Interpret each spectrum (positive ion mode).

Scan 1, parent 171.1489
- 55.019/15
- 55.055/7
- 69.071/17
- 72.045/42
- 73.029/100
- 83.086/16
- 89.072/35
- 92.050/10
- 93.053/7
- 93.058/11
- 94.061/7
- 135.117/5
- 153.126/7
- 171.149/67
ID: C9H19N2O+; most likely C9H18N2O as [M+H]+. No structure assigned. Confidence 0.82. RT 28.6 min.
Peaks: m/z 55.019 C3H3O+; m/z 55.055 C4H7+; m/z 69.071 C5H9+; m/z 72.045 C3H6NO+; m/z 83.086 C6H11+; m/z 89.072 C3H9N2O+; m/z 92.050 C6H6N+; m/z 93.058 C6H7N+•; m/z 171.149 C9H19N2O+ precursor
Possible structures for C9H18N2O [M+H]+ (probability): 3-Cyclohexyl-1,1-dimethylurea, CN(C)C(=O)NC1CCCCC1 11%; not listed 89%

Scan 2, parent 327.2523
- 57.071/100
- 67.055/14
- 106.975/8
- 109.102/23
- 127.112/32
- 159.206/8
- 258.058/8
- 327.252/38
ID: Tentative composition C19H35O4+. RT 28.6 min.
Peaks: m/z 57.071 C4H9+; m/z 67.055 C5H7+; m/z 109.102 C8H13+; m/z 127.112 C8H15O+; m/z 327.252 C19H35O4+ precursor

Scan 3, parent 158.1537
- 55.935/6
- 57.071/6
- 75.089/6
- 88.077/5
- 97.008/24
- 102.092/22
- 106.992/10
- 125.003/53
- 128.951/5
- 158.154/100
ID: C9H20NO+; most likely C9H19NO as [M+H]+. No structure assigned. RT 28.6 min.

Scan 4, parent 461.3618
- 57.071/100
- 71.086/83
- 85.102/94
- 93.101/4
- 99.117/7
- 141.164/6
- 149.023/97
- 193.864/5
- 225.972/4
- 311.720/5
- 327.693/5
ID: Tentatively CC(C)CCCCCCCCOC(=O)c1ccccc1C(=O)OCCCCCCCC(C)C or a related isomer (C29H48O4, [M+H]+). Class: Benzene and substituted derivatives. Confidence 0.51. RT 28.7 min.
Peaks: m/z 57.071 C4H9+; m/z 71.086 C5H11+; m/z 85.102 C6H13+; m/z 99.117 C7H15+; m/z 141.164 C10H21+; m/z 149.023 C8H5O3+
Possible structures for C29H48O4 [M+H]+ (probability): CC(C)CCCCCCCCOC(=O)c1ccccc1C(=O)OCCCCCCCC(C)C 16%; 1-O-decyl 2-O-undecyl benzene-1,2-dicarboxylate, CCCCCCCCCCCOC(=O)c1ccccc1C(=O)OCCCCCCCCCC 8%; CC(C)CCCCCCCCCCOC(=O)c1ccccc1C(=O)OCCCCCC(C)C 5%; 1-O-decyl 2-O-(9-methyldecyl) benzene-1,2-dicarboxylate, CCCCCCCCCCOC(=O)c1ccccc1C(=O)OCCCCCCCCC(C)C 4%; 2-O-(8-methylnonyl) 1-O-undecyl benzene-1,2-dicarboxylate, CCCCCCCCCCCOC(=O)c1ccccc1C(=O)OCCCCCCCC(C)C 3%; not listed 64%

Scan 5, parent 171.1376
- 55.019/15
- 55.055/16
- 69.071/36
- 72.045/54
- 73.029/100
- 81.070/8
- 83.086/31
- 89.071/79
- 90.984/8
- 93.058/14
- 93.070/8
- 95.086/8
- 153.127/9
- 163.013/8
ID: Probably FA 10:1, C10H18O2, as [M+H]+. Confidence 0.83. RT 28.7 min.
Peaks: m/z 55.019 C3H3O+; m/z 55.055 C4H7+; m/z 69.071 C5H9+; m/z 73.029 C3H5O2+; m/z 81.070 C6H9+; m/z 83.086 C6H11+; m/z 93.070 C7H9+; m/z 95.086 C7H11+; m/z 153.127 C10H17O+

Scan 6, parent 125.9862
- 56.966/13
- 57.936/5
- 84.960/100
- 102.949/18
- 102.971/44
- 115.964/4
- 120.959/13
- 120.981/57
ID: Likely inorganic or metal-containing ion. Confidence 0.80. RT 28.7 min.

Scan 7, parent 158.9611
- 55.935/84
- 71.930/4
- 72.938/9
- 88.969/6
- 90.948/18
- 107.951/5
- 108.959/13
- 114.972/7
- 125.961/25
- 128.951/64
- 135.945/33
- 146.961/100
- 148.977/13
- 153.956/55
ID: Likely inorganic or metal-containing ion. Confidence 0.80. RT 28.7 min.

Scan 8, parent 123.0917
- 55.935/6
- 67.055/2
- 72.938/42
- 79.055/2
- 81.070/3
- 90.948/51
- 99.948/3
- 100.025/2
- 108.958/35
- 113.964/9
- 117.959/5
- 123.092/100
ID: Tentative composition C7H11N2+. This spectrum alone may not be enough to confirm it. Some main peaks are unassigned, so the spectrum may be mixed. RT 28.8 min.

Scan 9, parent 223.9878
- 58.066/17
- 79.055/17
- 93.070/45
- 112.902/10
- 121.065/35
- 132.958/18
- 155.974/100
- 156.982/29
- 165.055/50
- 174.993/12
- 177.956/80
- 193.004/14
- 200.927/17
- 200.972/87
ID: Likely inorganic or metal-containing ion. A better scan would help confirm this. Confidence 0.78. RT 28.8 min.

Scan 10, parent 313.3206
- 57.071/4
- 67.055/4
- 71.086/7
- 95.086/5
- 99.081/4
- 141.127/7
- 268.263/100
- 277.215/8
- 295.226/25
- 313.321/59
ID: Ion formula C19H41N2O+; adduct and structure open. RT 28.8 min.

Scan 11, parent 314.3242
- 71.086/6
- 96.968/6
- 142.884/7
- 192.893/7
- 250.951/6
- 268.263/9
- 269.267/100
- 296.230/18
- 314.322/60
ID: Ion formula C19H41N2O+; adduct and structure open. What was isolated is the M+1 isotope of that ion. RT 28.9 min.

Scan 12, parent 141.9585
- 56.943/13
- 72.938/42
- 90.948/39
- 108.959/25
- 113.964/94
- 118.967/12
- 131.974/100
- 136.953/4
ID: Likely inorganic or metal-containing ion. Confidence 0.80. RT 28.9 min.

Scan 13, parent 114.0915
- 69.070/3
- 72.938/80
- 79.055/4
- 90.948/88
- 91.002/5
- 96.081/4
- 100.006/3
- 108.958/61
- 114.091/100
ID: Tentative composition C6H12NO+. Some main peaks are unassigned, so the spectrum may be mixed. RT 28.9 min.

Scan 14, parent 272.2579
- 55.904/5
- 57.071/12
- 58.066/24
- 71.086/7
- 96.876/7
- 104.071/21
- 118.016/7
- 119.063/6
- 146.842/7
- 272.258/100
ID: Likely 2-(Dodecyldimethylammonio)acetate, CCCCCCCCCCCC[N+](C)(C)CC(=O)[O-] or a close isomer (C16H33NO2, [M+H]+). Confidence 0.80. RT 28.9 min.
Peaks: m/z 57.071 C4H9+; m/z 58.066 C3H8N+; m/z 71.086 C5H11+; m/z 104.071 C4H10NO2+; m/z 272.258 C16H34NO2+ precursor
Possible structures for C16H33NO2 [M+H]+ (probability): 2-(Dodecyldimethylammonio)acetate, CCCCCCCCCCCC[N+](C)(C)CC(=O)[O-] 80%; not listed 20%

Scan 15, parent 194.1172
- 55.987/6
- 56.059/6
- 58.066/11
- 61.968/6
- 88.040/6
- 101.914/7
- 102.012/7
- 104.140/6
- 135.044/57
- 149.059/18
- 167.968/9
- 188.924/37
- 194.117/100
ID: Ion formula C11H16NO2+; adduct and structure open. A better scan would help confirm this. RT 28.9 min.

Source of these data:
Mass spectrometer: Q Exactive
Method: iterative inclusion list acquisition
Material: sewage sludge
Data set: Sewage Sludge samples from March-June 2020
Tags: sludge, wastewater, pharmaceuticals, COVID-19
